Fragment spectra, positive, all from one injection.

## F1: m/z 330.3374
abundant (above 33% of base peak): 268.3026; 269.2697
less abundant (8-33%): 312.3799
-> Composition C20H44NO2+; not identified further. A better scan would help confirm this. Much of the strong signal is not assigned to this ion. RT 11.2 min.

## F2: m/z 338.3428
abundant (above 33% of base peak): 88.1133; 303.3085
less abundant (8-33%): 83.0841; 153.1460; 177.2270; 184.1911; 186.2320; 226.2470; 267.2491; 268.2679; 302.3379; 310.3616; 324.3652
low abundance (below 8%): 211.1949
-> Best ion formula, uncertain: C22H44NO+. A better scan would help confirm this. RT 11.0 min.

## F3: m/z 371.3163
abundant (above 33% of base peak): 247.2431; 309.2798 [C20H37O2+ (loss of C2H6O2)]
less abundant (8-33%): 121.1015 [C9H13+]; 135.1178 [C10H15+]; 265.2539 [C18H33O+ (loss of C4H10O3)]
low abundance (below 8%): 95.0864 [C7H11+]; 109.1018 [C8H13+]; 167.8716; 195.1747 [C13H23O+ (loss of C9H20O3)]; 211.2048; 234.1604; 268.2653; 324.0058; 354.9119
-> Tentatively 2-(2-hydroxyethoxy)ethyl (Z)-octadec-9-enoate, CCCCCCCCC=CCCCCCCCC(=O)OCCOCCO or a related isomer (C22H42O4, [M+H]+). Class: Fatty Acyls. RT 11.1 min.
Chance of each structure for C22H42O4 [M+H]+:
2-(2-hydroxyethoxy)ethyl (Z)-octadec-9-enoate, CCCCCCCCC=CCCCCCCCC(=O)OCCOCCO 0.53
other 0.47

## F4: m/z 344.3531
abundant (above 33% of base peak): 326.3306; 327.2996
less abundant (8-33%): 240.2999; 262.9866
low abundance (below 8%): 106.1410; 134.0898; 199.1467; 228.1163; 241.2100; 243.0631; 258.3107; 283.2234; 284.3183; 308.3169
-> Best ion formula, uncertain: C21H46NO2+. A better scan would help confirm this. Much of the strong signal is not assigned to this ion. RT 11.1 min.

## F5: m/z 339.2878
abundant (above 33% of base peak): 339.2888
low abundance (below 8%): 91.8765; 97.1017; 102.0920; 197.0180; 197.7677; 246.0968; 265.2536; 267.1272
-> Best ion formula, uncertain: C19H40NaO3+. This ion alone may not settle the call. RT 11.2 min.

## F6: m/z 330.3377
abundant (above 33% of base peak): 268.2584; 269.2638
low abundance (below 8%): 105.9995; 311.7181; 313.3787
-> Best ion formula, uncertain: C20H44NO2+. A better scan would help confirm this. Much of the strong signal is not assigned to this ion. RT 11.0 min.

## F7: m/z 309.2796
abundant (above 33% of base peak): 309.2793 [precursor]
low abundance (below 8%): 95.0859 [C7H11+]; 97.1011 [C7H13+]; 99.0442 [C5H7O2+]; 109.1008 [C8H13+]; 111.1166 [C8H15+ (loss of C12H22O2)]; 121.1009 [C9H13+ (loss of C11H24O2)]; 123.1165 [C9H15+ (loss of C11H22O2)]; 135.1164 [C10H15+ (loss of C10H22O2)]; 147.1168 [C11H15+ (loss of C9H22O2)]; 149.1319 [C11H17+ (loss of C9H20O2)]; 170.0321; 191.1789; 264.9691
-> Composition C20H37O2+; not identified further. RT 11.1 min.

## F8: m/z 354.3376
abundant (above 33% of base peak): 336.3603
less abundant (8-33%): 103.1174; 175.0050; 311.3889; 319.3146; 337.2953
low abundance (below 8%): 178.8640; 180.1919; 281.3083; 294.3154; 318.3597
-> Best ion formula, uncertain: C22H44NO2+. Much of the strong signal is not assigned to this ion. RT 11.2 min.

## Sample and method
Species: Homo sapiens
Instrument: LTQ Orbitrap Velos
Strain: HEK293T
Treatment: viral protein NSP5 C145A mutant plasmid
Material: cells
Time: 48 h
Project: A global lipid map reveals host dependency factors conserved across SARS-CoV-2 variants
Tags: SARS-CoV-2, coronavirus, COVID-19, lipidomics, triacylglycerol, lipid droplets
